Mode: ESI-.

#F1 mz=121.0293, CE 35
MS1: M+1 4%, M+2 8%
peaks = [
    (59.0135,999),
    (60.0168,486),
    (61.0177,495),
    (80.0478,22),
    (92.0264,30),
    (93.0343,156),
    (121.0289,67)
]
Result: Ion C7H5O2-, likely [M-H]- of C7H6O2; structure open. tR 7.0 min.

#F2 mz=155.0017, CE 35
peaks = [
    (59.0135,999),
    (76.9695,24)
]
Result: Tentative composition C3H7O5S-. The call may need more than this one scan. (p = 0.80). tR 7.0 min.
Structure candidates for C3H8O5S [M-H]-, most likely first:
  LLQ, O=S(=O)(O)CC(O)CO (45%)
  2,2-dihydroxypropane-1-sulfonic acid, CC(O)(O)CS(=O)(=O)O (3%)
  something else (52%)
Fragment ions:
  59.0135 C2H3O2- loss of CH4O3S

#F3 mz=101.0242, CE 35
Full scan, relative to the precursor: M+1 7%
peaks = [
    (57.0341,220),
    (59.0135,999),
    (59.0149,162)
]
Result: Tentative composition C4H5O3-. (p = 0.62). tR 7.0 min.
Fragment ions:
  57.0341 C3H5O- loss of CO2
  59.0135 C2H3O2- loss of C2H2O

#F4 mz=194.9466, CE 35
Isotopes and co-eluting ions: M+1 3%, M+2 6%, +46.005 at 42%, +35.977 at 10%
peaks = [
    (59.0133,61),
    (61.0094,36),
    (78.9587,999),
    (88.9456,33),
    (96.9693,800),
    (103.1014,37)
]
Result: Reads as salt cluster ion (C2H5O6PK-). (p = 0.93). tR 7.0 min.

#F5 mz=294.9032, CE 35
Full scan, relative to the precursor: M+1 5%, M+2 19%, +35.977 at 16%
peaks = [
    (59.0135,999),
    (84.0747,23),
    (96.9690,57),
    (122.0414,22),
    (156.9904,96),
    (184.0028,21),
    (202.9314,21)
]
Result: Reads as salt cluster ion (C4H6O8ClK2-). (p = 0.97). tR 7.0 min.

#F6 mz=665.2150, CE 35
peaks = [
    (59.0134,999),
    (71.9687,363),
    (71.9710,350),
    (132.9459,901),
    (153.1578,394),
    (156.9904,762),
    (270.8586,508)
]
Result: Tentative composition C24H41O21-. Some main peaks are unassigned, so the spectrum may be mixed. The spectrum may be mixed. tR 7.0 min.

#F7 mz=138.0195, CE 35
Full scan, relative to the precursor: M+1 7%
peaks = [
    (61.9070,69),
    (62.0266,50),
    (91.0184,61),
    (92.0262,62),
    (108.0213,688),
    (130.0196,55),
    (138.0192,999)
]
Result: Ion C6H4NO3-, likely [M-H]- of C6H5NO3; structure open. tR 7.1 min.

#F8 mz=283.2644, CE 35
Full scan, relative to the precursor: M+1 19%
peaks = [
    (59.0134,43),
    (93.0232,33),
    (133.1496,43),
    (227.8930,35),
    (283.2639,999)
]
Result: Composition C18H35O2-; not identified further. tR 7.1 min.

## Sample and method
Organism: Vibrio cholerae
Instrument: Thermo Fusion Orbitrap
Genotype: wild type
Material: bacterial cells
Strain: N16961 background
Method: hilic neg
Run details: sample source: Bacterial origin
Dataset: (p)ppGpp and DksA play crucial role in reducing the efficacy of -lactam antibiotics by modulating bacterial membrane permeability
